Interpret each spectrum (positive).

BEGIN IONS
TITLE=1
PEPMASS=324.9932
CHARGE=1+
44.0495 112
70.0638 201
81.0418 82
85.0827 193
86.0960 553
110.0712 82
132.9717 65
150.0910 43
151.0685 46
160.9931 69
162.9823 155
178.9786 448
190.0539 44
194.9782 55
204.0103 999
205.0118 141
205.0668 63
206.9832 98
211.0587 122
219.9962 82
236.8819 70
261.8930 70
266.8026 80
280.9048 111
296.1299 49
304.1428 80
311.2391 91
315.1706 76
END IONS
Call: Small ions: 86.0960 C5H12N+, 70.0638 C4H8N+, 44.0495 C2H6N+. Possible markers: 86.0960 (leucine or isoleucine immonium), 70.0638 (proline immonium). Retention time: 4.9 min.

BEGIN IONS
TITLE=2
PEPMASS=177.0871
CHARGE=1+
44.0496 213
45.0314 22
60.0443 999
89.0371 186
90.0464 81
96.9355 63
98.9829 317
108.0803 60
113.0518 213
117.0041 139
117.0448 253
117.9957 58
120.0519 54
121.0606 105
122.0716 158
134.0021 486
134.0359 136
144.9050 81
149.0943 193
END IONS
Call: Small ions: 108.0803 C7H10N+, 60.0443 C2H6NO+, 44.0496 C2H6N+. Retention time: 4.9 min.

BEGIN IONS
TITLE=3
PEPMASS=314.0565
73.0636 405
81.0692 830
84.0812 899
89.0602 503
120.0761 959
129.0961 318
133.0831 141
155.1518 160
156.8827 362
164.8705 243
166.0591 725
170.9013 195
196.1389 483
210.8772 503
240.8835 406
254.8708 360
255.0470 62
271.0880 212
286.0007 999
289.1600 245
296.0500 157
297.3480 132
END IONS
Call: Small ions: 89.0602 C4H9O2+, 84.0812 C5H10N+. Possible markers: 89.0602 (polyethylene glycol unit), 84.0812 (lysine or pipecolate immonium). Retention time: 4.9 min.

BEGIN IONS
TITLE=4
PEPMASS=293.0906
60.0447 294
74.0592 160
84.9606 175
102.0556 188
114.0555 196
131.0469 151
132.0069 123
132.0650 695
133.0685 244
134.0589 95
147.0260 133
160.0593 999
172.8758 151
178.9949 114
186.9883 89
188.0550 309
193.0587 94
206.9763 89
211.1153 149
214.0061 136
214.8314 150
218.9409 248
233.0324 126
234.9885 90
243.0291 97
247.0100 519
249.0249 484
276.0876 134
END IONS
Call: Small ions: 132.0650 C5H10NO3+, 114.0555 C5H8NO2+, 102.0556 C4H8NO2+, 74.0592 C3H8NO+, 60.0447 C2H6NO+. Retention time: 4.9 min.

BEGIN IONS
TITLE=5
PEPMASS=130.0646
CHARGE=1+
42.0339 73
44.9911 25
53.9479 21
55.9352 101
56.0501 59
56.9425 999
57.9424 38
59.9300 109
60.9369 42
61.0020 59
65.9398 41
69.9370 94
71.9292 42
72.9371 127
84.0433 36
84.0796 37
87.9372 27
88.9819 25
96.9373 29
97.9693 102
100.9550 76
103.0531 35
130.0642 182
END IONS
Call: Small ions: 56.0501 C3H6N+, 42.0339 C2H4N+. Retention time: 4.9 min.

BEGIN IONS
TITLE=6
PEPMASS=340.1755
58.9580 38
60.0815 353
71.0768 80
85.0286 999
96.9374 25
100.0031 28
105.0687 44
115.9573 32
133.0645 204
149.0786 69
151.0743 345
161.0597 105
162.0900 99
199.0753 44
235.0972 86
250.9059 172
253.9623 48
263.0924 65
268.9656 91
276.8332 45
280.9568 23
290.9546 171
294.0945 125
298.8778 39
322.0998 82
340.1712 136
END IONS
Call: Likely formula C17H25NO6 ([M+H]+, ion C17H26NO6+). Likely class: Fatty Acyls. (p = 0.83). Retention time: 4.9 min.
Peak formulas, by exact mass: 60.0815 C3H10N+; 85.0286 C4H5O2+; 105.0687 C8H9+; 133.0645 C9H9O+; 151.0743 C9H11O2+; 161.0597 C10H9O2+; 162.0900 C10H12NO+; 235.0972 C13H15O4+; 263.0924 C14H15O5+; 340.1712 precursor

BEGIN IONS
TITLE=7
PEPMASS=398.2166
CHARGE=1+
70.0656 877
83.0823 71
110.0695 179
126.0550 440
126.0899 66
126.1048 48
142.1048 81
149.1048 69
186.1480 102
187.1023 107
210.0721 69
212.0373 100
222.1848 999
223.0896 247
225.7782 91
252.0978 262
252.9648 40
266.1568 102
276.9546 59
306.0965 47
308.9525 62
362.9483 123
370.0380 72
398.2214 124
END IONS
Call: Precursor loses C6H8O6 to 222.1848. Small ions: 70.0656 C4H8N+. Possible markers: 70.0656 (proline immonium). Retention time: 4.9 min.

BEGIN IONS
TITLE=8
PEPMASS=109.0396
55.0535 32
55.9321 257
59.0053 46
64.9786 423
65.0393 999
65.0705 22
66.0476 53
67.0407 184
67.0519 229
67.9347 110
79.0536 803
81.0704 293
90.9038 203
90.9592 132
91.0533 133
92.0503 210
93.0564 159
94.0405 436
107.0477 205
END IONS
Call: Small ions: 65.0393 C5H5+. Retention time: 5.0 min.

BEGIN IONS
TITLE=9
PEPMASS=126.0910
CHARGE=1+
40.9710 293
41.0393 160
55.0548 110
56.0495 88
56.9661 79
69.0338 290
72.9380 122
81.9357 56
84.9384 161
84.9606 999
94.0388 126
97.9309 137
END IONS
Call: Tentative composition C7H12NO+. This spectrum alone may not be enough to confirm it. Much of the strong signal is not assigned to this ion. Retention time: 5.0 min.

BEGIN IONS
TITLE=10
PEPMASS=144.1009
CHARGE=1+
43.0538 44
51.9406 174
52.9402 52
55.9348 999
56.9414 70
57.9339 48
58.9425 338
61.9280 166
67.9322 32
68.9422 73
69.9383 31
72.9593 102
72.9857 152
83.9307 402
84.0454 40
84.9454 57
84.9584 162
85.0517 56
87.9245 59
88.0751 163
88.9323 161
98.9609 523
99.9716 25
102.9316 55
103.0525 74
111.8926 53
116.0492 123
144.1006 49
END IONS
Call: Small ions: 88.0751 C4H10NO+. Retention time: 5.0 min.

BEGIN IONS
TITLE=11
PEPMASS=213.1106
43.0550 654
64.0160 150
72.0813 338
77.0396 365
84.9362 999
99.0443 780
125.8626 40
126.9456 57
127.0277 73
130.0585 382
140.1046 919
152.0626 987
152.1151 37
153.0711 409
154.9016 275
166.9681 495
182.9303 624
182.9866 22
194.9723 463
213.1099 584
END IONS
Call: Small ions: 72.0813 C4H10N+, 43.0550 C3H7+. Retention time: 5.0 min.

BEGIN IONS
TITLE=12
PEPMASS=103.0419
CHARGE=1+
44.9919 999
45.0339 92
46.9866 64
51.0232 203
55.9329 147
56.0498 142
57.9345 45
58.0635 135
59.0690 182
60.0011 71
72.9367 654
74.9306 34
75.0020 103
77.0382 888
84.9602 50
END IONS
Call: Unknown. Retention time: 5.1 min.

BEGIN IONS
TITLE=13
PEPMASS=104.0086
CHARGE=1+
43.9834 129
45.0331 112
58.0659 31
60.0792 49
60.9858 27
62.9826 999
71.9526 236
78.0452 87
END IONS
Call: Likely inorganic or metal-containing ion. (p = 0.80). Retention time: 5.1 min.

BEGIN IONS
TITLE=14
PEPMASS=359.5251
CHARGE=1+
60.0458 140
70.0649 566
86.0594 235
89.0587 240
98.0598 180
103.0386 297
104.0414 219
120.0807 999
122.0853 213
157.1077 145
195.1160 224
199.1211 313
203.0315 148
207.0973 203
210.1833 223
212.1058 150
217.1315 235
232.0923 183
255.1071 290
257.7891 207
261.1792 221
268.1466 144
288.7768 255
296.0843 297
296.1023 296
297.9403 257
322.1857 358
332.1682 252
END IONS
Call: Small ions: 120.0807 C8H10N+, 103.0386 C4H7O3+, 89.0587 C4H9O2+, 86.0594 C4H8NO+, 70.0649 C4H8N+. Possible markers: 120.0807 (phenylalanine immonium), 89.0587 (polyethylene glycol unit), 70.0649 (proline immonium). Retention time: 5.1 min.

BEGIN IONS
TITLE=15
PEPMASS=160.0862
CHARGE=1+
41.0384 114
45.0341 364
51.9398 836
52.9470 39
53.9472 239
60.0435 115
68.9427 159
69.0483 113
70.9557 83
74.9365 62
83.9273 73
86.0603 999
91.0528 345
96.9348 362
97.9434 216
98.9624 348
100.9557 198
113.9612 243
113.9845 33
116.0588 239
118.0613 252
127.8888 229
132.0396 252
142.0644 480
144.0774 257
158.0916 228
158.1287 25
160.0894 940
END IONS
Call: Small ions: 86.0603 C4H8NO+, 41.0384 C3H5+. Retention time: 5.2 min.

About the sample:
Organism or sample type: Homo sapiens
Mass spectrometer: 6545 Q-TOF LC/MS
Run details: dose: 5 uL injection; method: reversed-phase LC
Data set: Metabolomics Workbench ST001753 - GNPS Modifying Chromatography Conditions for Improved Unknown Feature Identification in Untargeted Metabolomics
Keywords: GNPS
MassIVE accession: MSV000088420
